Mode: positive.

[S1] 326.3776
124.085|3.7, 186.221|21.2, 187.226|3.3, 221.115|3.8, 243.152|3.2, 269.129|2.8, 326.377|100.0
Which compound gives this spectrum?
[M]+ of C22H48N; a weak lead is Didecyl-dimethylammonium, CCCCCCCCCC[N+](C)(C)CCCCCCCCCC or something close to it. Class: Organonitrogen compounds. Elutes at 11.6 min.
Assigned peaks: 326.377: precursor; 186.221: C12H28N+ (C10H20 lost)
Structure candidates for C22H48N [M]+, most likely first: Didecyl-dimethylammonium, CCCCCCCCCC[N+](C)(C)CCCCCCCCCC: 0.64; something else: 0.36

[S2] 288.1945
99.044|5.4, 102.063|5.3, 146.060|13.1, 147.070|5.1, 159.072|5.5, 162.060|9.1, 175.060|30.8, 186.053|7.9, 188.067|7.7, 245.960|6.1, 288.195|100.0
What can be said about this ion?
The ion is C18H26NO2+. Elutes at 11.7 min.

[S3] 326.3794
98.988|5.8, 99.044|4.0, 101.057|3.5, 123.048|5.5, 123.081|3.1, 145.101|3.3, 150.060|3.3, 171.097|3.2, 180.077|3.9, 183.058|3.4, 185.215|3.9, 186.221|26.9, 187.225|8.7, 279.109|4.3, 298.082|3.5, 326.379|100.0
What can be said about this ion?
Best ion formula, uncertain: C22H48N+. This scan alone may not settle the call. Elutes at 11.7 min.

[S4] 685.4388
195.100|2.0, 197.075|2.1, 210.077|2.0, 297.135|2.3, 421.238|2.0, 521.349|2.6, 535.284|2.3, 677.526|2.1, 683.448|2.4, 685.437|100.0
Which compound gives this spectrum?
Best ion formula, uncertain: C42H63NaO4P+. This ion alone may not settle the call. Elutes at 11.9 min.

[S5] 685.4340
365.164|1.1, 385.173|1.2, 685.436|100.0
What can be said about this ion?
The ion is C42H63NaO4P+. This ion alone may not settle the call. Elutes at 12.0 min.

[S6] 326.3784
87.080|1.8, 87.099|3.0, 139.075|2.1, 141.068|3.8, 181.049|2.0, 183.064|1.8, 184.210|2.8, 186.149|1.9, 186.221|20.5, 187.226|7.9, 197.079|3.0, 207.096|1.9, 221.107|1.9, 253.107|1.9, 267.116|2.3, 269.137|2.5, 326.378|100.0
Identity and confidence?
[M]+ of C22H48N; probably Didecyl-dimethylammonium, CCCCCCCCCC[N+](C)(C)CCCCCCCCCC or a near isomer. Elutes at 12.2 min.

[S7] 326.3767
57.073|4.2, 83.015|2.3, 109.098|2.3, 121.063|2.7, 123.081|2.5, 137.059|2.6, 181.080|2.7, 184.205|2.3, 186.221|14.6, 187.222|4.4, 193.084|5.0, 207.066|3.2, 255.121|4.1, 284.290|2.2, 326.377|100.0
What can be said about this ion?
[M]+ of C22H48N; a weak lead is Didecyl-dimethylammonium, CCCCCCCCCC[N+](C)(C)CCCCCCCCCC or something close to it. Elutes at 12.1 min.

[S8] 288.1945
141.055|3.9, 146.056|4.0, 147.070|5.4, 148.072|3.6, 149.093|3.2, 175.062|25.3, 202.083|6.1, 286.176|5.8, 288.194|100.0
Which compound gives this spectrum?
Best ion formula, uncertain: C18H26NO2+. Elutes at 11.7 min.

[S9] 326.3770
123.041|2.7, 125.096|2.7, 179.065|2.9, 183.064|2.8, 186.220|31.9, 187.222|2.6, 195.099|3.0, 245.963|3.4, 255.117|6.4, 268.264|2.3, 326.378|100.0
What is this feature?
[M]+ of C22H48N; probably Didecyl-dimethylammonium, CCCCCCCCCC[N+](C)(C)CCCCCCCCCC or a near isomer. Class: Organonitrogen compounds. Elutes at 12.1 min.
Assigned peaks: 326.378: precursor; 186.220: C12H28N+ (C10H20 lost)
Structure candidates for C22H48N [M]+, most likely first: Didecyl-dimethylammonium, CCCCCCCCCC[N+](C)(C)CCCCCCCCCC: 0.88; something else: 0.12

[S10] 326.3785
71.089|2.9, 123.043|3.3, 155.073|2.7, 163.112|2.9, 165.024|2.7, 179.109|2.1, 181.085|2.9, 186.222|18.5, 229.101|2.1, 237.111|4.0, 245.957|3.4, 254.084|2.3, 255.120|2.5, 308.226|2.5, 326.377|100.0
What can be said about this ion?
[M]+ of C22H48N; a weak lead is Didecyl-dimethylammonium, CCCCCCCCCC[N+](C)(C)CCCCCCCCCC or something close to it. Elutes at 12.5 min.

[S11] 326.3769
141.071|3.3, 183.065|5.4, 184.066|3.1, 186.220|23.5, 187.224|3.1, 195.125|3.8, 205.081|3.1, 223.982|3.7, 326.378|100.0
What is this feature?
[M]+ of C22H48N; a weak lead is Didecyl-dimethylammonium, CCCCCCCCCC[N+](C)(C)CCCCCCCCCC or something close to it. Elutes at 11.4 min.

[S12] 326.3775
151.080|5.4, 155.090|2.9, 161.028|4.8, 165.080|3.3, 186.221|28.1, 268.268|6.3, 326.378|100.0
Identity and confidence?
[M]+ of C22H48N; a weak lead is Didecyl-dimethylammonium, CCCCCCCCCC[N+](C)(C)CCCCCCCCCC or something close to it. Class: Organonitrogen compounds. Elutes at 12.3 min.
Assigned peaks: 326.378: precursor; 186.221: C12H28N+ (C10H20 lost)
Structure candidates for C22H48N [M]+, most likely first: Didecyl-dimethylammonium, CCCCCCCCCC[N+](C)(C)CCCCCCCCCC: 0.64; something else: 0.36

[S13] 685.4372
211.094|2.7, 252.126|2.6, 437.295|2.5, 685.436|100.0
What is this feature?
Best ion formula, uncertain: C42H63NaO4P+. Class: Organic phosphoric acids and derivatives. This ion alone may not settle the call. Elutes at 12.0 min.

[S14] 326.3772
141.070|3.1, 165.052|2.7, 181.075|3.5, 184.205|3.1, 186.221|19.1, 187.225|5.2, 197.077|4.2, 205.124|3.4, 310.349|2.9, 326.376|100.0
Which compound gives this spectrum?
The ion is C22H48N+. This scan alone may not settle the call. Elutes at 12.3 min.

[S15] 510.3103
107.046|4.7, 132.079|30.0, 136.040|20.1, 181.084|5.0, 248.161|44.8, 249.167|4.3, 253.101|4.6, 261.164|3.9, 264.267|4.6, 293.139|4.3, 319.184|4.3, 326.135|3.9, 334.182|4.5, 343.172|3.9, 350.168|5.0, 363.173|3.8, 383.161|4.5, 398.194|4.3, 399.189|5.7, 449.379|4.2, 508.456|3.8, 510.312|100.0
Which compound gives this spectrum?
Ion C33H40N3O2+, likely [M+H]+ of C33H39N3O2; structure open. Elutes at 11.4 min.
Assigned peaks: 510.312: precursor; 363.173: C27H23O+ (C6H17N3O lost); 334.182: C22H24NO2+ (C11H16N2 lost); 261.164: C20H21+; 253.101: C20H13+; 136.040: C7H6NO2+; 132.079: C9H10N+
Structure candidates for C33H39N3O2 [M+H]+, most likely first: Cyasorb, CCCCCCCCOc1ccc(-c2nc(-c3ccc(C)cc3C)nc(-c3ccc(C)cc3C)n2)c(O)c1: 0.44; Cc1ccc(-c2nc(-c3ccc(C)cc3C)nc(-c3ccc(OCCCCCC(C)C)cc3O)n2)c(C)c1: 0.05; CCCCCCCCOc1ccc(-c2nc(-c3ccc(C)c(C)c3)nc(-c3ccc(C)c(C)c3)n2)c(O)c1: 0.04; CCCCCCCCOc1ccc(-c2nc(-c3cc(C)ccc3C)nc(-c3cc(C)ccc3C)n2)c(O)c1: 0.03; something else: 0.44

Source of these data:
Sample origin: Pseudomonas aeruginosa
Acquired on: impact
Medium: Cordwell artificial sputum medium
Strain: PAO1
Setting: static 24-well plate, 37 C
Time: 72 h
Porcine gastric mucin % w/v: 1
Study: Artificial Sputum Medium Formulation Impacts Psuedomonas aeruginosa Chemotype
Repository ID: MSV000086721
